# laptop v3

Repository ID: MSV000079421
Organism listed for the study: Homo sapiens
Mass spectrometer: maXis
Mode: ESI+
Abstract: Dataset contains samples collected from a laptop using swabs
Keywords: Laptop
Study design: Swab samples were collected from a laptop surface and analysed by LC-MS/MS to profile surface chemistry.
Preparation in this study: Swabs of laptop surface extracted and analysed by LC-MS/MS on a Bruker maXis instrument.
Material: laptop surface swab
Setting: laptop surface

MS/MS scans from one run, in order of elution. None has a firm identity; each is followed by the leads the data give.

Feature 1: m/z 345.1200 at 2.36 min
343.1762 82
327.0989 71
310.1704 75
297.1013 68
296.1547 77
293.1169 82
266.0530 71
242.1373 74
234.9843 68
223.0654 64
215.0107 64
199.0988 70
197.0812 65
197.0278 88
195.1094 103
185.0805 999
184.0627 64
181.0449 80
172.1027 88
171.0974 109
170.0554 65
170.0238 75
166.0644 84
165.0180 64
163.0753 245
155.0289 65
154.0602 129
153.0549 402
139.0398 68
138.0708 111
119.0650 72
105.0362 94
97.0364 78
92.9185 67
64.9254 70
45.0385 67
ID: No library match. No confident formula. Fragments with one fitting formula: 170.0554 C6H8N3O3+, 153.0549 C8H9O3+, 139.0398 C7H7O3+.

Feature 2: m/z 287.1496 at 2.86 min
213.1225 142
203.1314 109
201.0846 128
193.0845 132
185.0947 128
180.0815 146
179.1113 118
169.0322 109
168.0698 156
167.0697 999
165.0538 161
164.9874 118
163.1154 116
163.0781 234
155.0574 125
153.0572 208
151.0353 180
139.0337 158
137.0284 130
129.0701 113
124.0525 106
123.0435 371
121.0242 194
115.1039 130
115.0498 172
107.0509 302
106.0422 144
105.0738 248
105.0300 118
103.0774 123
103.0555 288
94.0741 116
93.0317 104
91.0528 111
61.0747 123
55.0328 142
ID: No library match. No confident formula. Fragments with one fitting formula: 115.0498 C4H7N2O2+.

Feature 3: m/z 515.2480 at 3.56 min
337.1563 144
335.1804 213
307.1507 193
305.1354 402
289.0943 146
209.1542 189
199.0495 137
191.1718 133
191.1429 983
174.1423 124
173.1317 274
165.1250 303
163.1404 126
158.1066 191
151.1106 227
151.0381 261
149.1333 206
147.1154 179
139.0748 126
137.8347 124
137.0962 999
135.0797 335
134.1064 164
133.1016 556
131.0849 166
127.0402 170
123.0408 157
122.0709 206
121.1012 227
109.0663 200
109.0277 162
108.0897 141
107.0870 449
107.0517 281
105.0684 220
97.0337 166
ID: The ion is C25H39O11+.

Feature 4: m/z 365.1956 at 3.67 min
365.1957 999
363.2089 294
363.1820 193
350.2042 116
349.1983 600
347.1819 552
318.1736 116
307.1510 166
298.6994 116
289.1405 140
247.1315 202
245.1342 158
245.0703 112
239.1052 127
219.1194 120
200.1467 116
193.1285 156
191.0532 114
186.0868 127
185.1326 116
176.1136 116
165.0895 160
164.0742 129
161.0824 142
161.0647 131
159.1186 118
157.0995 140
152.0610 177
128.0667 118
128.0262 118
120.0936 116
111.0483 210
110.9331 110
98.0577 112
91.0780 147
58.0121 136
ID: Best ion formula, uncertain: C20H29O6+. This spectrum alone may not be enough to confirm it.

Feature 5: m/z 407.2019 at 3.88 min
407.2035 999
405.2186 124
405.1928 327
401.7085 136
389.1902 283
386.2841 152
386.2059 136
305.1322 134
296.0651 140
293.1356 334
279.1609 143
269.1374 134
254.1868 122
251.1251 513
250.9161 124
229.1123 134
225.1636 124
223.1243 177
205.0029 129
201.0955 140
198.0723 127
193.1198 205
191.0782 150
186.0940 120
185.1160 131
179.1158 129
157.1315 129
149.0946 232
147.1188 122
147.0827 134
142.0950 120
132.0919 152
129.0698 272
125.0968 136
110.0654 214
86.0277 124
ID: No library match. No confident formula. Precursor loses H2O to 389.1902. Fragments with one fitting formula: 129.0698 C10H9+, 125.0968 C8H13O+.

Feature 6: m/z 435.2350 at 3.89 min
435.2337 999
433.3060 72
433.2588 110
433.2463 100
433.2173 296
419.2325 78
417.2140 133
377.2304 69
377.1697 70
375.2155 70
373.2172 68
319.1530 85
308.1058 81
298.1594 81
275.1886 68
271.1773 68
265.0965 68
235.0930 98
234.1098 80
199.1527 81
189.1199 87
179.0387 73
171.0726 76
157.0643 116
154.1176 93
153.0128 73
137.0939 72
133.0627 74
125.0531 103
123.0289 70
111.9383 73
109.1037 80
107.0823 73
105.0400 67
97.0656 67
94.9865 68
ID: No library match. No confident formula. Precursor loses C2H4O2 to 375.2155. Fragments with one fitting formula: 97.0656 C6H9O+.

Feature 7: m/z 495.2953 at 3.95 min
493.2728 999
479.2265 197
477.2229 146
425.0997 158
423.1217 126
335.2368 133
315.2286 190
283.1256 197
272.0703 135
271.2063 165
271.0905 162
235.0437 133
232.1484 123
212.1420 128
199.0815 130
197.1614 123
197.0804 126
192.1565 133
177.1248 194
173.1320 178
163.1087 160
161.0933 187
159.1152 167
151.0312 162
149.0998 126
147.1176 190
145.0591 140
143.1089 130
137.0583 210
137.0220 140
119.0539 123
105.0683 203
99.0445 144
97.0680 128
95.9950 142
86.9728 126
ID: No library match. No confident formula. Fragments with one fitting formula: 173.1320 C13H17+, 147.1176 C11H15+, 99.0445 C5H7O2+.

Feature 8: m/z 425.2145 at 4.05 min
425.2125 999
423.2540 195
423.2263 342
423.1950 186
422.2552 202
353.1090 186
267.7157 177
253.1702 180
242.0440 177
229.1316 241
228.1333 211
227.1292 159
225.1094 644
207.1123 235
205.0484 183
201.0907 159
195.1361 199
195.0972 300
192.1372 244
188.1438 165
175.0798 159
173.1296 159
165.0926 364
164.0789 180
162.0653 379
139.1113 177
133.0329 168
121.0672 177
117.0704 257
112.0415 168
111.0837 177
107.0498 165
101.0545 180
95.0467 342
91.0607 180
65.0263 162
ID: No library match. No confident formula. Fragments with one fitting formula: 117.0704 C9H9+, 107.0498 C7H7O+.

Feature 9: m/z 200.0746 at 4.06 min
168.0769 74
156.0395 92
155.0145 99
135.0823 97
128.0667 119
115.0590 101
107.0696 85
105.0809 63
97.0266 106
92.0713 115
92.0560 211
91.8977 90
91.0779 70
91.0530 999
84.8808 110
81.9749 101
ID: The ion is C9H14NO2S+. This scan alone may not settle the call.

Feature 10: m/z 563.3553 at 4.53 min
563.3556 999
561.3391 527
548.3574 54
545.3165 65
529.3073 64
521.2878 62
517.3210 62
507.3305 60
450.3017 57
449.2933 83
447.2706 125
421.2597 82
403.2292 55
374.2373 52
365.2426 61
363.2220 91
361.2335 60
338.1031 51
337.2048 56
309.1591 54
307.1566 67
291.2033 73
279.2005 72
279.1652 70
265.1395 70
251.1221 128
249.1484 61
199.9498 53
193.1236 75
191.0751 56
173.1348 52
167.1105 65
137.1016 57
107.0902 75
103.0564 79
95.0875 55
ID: Best ion formula, uncertain: C30H52NaO8+. This scan alone may not settle the call.

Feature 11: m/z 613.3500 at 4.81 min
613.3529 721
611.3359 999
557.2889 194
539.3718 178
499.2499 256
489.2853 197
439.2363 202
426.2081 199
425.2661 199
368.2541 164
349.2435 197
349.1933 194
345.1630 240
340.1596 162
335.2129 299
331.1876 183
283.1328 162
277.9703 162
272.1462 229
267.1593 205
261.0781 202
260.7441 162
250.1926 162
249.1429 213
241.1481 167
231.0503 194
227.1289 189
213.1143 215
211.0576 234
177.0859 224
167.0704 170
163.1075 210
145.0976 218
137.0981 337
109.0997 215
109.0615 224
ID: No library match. No confident formula. Precursor loses C4H8 to 557.2889. Fragments with one fitting formula: 163.1075 C6H15N2O3+.

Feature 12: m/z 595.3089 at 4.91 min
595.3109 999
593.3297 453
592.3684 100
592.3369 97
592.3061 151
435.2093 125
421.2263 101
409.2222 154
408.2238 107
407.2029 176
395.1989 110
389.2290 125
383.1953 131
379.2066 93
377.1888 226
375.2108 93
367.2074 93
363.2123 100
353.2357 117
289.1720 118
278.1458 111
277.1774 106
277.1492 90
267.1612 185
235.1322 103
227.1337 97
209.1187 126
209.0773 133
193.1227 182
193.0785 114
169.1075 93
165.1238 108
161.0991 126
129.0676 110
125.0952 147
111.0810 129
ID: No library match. No confident formula. Fragments with one fitting formula: 111.0810 C7H11O+.

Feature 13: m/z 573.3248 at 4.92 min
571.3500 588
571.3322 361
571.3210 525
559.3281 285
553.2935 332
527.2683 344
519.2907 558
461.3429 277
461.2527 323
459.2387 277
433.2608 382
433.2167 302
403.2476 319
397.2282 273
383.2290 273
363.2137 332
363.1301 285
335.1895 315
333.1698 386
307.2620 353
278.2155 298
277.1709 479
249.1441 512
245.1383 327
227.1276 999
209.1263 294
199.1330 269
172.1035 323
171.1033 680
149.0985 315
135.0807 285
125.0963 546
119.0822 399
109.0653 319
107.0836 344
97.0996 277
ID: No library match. No confident formula. Precursor loses 3 H2O to 519.2907. Fragments with one fitting formula: 135.0807 C9H11O+, 109.0653 C7H9O+.

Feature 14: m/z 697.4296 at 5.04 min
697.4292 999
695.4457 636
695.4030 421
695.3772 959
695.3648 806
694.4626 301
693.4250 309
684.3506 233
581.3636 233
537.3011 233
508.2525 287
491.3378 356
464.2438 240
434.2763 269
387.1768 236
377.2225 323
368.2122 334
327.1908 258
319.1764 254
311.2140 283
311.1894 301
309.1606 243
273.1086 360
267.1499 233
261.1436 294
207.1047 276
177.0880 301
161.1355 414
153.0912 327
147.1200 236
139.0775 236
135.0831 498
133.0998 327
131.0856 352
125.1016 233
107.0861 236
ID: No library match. No confident formula. Fragments with one fitting formula: 131.0856 C10H11+, 107.0861 C8H11+.

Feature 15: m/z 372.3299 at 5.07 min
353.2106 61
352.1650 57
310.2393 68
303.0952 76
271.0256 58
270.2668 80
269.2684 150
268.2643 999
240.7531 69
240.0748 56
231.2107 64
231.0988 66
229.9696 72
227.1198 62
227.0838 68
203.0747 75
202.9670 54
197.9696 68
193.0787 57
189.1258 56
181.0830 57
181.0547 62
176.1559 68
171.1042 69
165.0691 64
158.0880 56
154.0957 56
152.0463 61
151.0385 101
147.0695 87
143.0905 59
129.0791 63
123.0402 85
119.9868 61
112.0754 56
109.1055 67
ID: Best ion formula, uncertain: C21H43N2O3+. What was isolated is the M+1 isotope of that ion. Estimated probability 0.70.
